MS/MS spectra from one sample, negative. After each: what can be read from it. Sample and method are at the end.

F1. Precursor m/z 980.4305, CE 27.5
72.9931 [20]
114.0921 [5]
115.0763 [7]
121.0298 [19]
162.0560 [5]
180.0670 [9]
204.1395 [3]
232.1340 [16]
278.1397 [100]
By mass alone: 115.0763 C6H11O2-, 114.0921 C6H12NO-, 72.9931 C2HO3-. Formula: undetermined. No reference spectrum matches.

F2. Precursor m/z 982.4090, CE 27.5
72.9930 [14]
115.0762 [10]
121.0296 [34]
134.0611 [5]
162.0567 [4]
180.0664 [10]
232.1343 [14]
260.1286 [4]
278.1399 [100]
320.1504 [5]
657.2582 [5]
Likely formula C49H63NO17 ([M+HCOO]-, ion C50H64NO19-). Class: Prenol lipids. (p = 0.75).
Structure candidates for C49H63NO17 [M+HCOO]-, most likely first: 7-Xylosyl-10-deacetyltaxol C, CCCCCC(=O)NC(c1ccccc1)C(O)C(=O)OC1CC2(O)C(OC(=O)c3ccccc3)C3C4(OC(C)=O)COC4CC(OC4OCC(O)C(O)C4O)C3(C)C(=O)C(O)C(=C1C)C2(C)C (0.44); not listed (0.56)
Peak assignments: 320.1504 C17H22NO5-; 278.1399 C15H20NO4-; 260.1286 C15H18NO3-; 232.1343 C14H18NO2-; 180.0664 C9H10NO3-; 162.0567 C9H8NO2-; 134.0611 C8H8NO-; 121.0296 C7H5O2-; 115.0762 C6H11O2-; 72.9930 C2HO3-

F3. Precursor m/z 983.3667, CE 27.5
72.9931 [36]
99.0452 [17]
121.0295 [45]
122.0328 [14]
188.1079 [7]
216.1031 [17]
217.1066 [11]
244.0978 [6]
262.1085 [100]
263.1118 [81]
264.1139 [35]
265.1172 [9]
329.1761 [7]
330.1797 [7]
By mass alone: 99.0452 C5H7O2-, 72.9931 C2HO3-. Formula: undetermined. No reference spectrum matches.

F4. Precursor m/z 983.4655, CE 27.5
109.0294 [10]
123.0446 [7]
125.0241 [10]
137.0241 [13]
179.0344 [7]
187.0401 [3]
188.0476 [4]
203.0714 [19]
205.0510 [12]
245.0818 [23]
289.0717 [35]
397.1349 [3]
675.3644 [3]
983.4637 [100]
By mass alone: 137.0241 C7H5O3-, 125.0241 C6H5O3-, 109.0294 C6H5O2-. Possible markers: 137.0241 (hydroxybenzoate). Formula: undetermined. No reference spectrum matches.

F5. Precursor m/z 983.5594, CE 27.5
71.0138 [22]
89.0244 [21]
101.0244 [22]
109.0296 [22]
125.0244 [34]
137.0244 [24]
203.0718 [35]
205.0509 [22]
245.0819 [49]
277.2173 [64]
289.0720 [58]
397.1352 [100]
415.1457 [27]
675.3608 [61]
By mass alone: 125.0244 C6H5O3-, 109.0296 C6H5O2-, 101.0244 C4H5O3-, 89.0244 C3H5O3-, 71.0138 C3H3O2-. Possible markers: 89.0244 (lactate). Formula: undetermined. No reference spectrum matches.

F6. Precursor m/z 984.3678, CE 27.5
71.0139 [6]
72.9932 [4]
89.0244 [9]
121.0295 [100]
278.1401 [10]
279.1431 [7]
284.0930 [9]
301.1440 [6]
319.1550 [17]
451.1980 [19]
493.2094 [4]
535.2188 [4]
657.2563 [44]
Likely formula C52H59NO18 ([M-H]-, ion C52H58NO18-). Class: Prenol lipids. (p = 0.75).
Structure candidates for C52H59NO18 [M-H]-, most likely first: 7-Xylosyltaxol, CC(=O)OC1C(=O)C2(C)C(OC3OCC(O)C(O)C3O)CC3OCC3(OC(C)=O)C2C(OC(=O)c2ccccc2)C2(O)CC(OC(=O)C(O)C(NC(=O)c3ccccc3)c3ccccc3)C(C)=C1C2(C)C (0.20); CC(=O)OC1C(=O)C2(C)C(OC(=O)OCCC(O)CO)CC3OCC3(OC(C)=O)C2C(OC(=O)c2ccccc2)C2(O)CC(OC(=O)C(O)C(NC(=O)c3ccccc3)c3ccccc3)C(C)=C1C2(C)C (0.04); not listed (0.76)
Peak assignments: 657.2563 C34H41O13-; 451.1980 C23H31O9-; 319.1550 C18H23O5-; 301.1440 C18H21O4-; 284.0930 C16H14NO4-; 278.1401 C15H20NO4-; 121.0295 C7H5O2-; 89.0244 C3H5O3-; 71.0139 C3H3O2-

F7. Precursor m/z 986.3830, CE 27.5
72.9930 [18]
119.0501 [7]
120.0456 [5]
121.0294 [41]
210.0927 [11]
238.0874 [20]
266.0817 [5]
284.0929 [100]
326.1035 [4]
Best ion formula, uncertain: C52H60NO18-. Class: Prenol lipids. (p = 0.79).
Structure candidates, most likely first: CC(=O)OCCOC1CC2OCC2(OC(C)=O)C2C(OC(=O)c3ccccc3)C3(O)CC(OC(=O)C(O)C(NC(=O)c4ccccc4)c4ccccc4)C(C)=C(C(OC(C)=O)C(O)C12C)C3(C)C as [M+HCOO]- (0.19); CC(=O)OC1C2=C(C)C(OC(=O)C(O)C(NC(=O)c3ccccc3)c3ccccc3)CC(O)(C(OC(=O)c3ccccc3)C3C4(OC(C)=O)COC4CC(OC4OCC(O)C(O)C4O)C3(C)C1O)C2(C)C as [M-H]- (in silico) (0.05); not listed (0.76)
Peak assignments: 326.1035 C18H16NO5-; 284.0929 C16H14NO4-; 266.0817 C16H12NO3-; 238.0874 C15H12NO2-; 210.0927 C14H12NO-; 121.0294 C7H5O2-; 120.0456 C7H6NO-; 119.0501 C8H7O-; 72.9930 C2HO3-

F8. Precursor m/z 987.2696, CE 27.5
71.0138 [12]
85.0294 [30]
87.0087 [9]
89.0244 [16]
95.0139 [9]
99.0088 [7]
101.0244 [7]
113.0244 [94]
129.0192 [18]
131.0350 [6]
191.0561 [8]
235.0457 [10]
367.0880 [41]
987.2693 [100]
By mass alone: 131.0350 C5H7O4-, 129.0192 C5H5O4-, 113.0244 C5H5O3-, 101.0244 C4H5O3-, 99.0088 C4H3O3-, 95.0139 C5H3O2-, 89.0244 C3H5O3-, 87.0087 C3H3O3-, 85.0294 C4H5O2-, 71.0138 C3H3O2-. Possible markers: 113.0244 (hexuronic acid or hexose fragment), 89.0244 (lactate). Formula: undetermined. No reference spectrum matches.

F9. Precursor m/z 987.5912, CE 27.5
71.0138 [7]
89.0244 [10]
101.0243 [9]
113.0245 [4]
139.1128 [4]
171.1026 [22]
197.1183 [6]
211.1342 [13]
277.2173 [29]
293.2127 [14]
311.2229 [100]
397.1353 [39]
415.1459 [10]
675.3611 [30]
By mass alone: 171.1026 C9H15O3-, 101.0243 C4H5O3-, 89.0244 C3H5O3-, 71.0138 C3H3O2-. Formula: undetermined. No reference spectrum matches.

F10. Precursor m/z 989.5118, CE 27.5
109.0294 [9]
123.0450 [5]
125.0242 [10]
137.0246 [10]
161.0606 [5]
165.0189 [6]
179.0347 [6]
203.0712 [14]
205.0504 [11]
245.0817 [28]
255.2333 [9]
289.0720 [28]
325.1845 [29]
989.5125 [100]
By mass alone: 125.0242 C6H5O3-, 123.0450 C7H7O2-, 109.0294 C6H5O2-. Formula: undetermined. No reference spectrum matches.

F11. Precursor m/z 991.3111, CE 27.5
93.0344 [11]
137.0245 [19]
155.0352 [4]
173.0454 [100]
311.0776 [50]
By mass alone: 173.0454 C7H9O5-, 93.0344 C6H5O-. Formula: undetermined. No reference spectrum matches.

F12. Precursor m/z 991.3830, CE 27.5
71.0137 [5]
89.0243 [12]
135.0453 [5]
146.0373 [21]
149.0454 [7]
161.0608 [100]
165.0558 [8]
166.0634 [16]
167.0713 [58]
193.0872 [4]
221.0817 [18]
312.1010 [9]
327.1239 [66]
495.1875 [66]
Possibly a dimer of the ion at 495.1875. By mass alone: 149.0454 C5H9O5-, 89.0243 C3H5O3-. Formula: undetermined. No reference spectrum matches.

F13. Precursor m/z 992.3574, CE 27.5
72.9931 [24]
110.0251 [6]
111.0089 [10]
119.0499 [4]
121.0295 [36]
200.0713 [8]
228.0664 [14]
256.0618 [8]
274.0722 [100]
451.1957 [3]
By mass alone: 111.0089 C5H3O3-, 110.0251 C5H4NO2-, 72.9931 C2HO3-. Formula: undetermined. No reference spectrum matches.

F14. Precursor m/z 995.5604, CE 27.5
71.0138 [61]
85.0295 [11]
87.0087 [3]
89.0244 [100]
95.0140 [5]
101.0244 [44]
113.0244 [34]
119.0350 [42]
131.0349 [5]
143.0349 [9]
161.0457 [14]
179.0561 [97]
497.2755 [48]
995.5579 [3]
By mass alone: 161.0457 C6H9O5-, 143.0349 C6H7O4-, 119.0350 C4H7O4-, 113.0244 C5H5O3-, 101.0244 C4H5O3-, 95.0140 C5H3O2-, 89.0244 C3H5O3-, 85.0295 C4H5O2-, 71.0138 C3H3O2-. Possible markers: 113.0244 (hexuronic acid or hexose fragment), 89.0244 (lactate). Formula: undetermined. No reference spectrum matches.

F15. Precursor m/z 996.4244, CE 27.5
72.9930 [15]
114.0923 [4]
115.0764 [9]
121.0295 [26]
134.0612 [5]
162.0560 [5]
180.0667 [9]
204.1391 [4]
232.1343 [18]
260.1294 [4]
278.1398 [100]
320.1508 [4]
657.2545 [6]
Best ion formula, uncertain: C51H66NO19-. Class: Prenol lipids. (p = 0.85).
Structure candidates for C49H63NO17 [M+CH3COO]-, most likely first: 7-Xylosyl-10-deacetyltaxol C, CCCCCC(=O)NC(c1ccccc1)C(O)C(=O)OC1CC2(O)C(OC(=O)c3ccccc3)C3C4(OC(C)=O)COC4CC(OC4OCC(O)C(O)C4O)C3(C)C(=O)C(O)C(=C1C)C2(C)C (0.30); not listed (0.70)
Peak assignments: 657.2545 C34H41O13-; 278.1398 C15H20NO4-; 260.1294 C15H18NO3-; 232.1343 C14H18NO2-; 204.1391 C13H18NO-; 180.0667 C9H10NO3-; 162.0560 C9H8NO2-; 134.0612 C8H8NO-; 121.0295 C7H5O2-; 115.0764 C6H11O2-; 72.9930 C2HO3-

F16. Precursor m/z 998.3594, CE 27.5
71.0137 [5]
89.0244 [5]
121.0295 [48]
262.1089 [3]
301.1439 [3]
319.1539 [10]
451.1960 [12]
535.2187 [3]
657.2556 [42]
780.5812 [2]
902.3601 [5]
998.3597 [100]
Likely CC=C(C)C(=O)NC(c1ccccc1)C(O)C(=O)OC1CC2(O)C(OC(=O)c3ccccc3)C3C4(OC(C)=O)COC4CC(OC4OCC(O)C(O)C4O)C3(C)C(=O)C(OC(C)=O)C(=C1C)C2(C)C or a close isomer (C50H61NO18, [M+Cl]-). Class: Prenol lipids. (p = 0.70).
Structure candidates for C50H61NO18 [M+Cl]-, most likely first: CC=C(C)C(=O)NC(c1ccccc1)C(O)C(=O)OC1CC2(O)C(OC(=O)c3ccccc3)C3C4(OC(C)=O)COC4CC(OC4OCC(O)C(O)C4O)C3(C)C(=O)C(OC(C)=O)C(=C1C)C2(C)C (0.70); not listed (0.30)
Peak assignments: 998.3597 C50H61ClNO18- precursor; 902.3601 C48H56NO16-; 451.1960 C17H36ClO11-; 301.1439 C18H21O4-; 262.1089 C14H16NO4-; 121.0295 C7H5O2-; 89.0244 C3H5O3-; 71.0137 C3H3O2-

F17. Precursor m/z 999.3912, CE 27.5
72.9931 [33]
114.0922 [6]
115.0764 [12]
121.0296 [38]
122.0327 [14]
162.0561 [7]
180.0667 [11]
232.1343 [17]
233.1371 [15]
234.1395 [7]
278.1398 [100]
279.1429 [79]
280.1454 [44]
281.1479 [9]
By mass alone: 115.0764 C6H11O2-, 114.0922 C6H12NO-, 72.9931 C2HO3-. Formula: undetermined. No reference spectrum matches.

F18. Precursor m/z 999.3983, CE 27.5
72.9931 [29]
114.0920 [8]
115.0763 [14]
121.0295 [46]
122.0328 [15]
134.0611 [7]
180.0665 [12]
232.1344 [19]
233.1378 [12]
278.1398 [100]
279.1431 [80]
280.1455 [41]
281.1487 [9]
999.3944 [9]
By mass alone: 115.0763 C6H11O2-, 114.0920 C6H12NO-, 72.9931 C2HO3-. Formula: undetermined. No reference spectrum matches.

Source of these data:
Species named by the depositors: Taxus wallichiana var. chinensis
MS platform: Q Exactive
Dataset: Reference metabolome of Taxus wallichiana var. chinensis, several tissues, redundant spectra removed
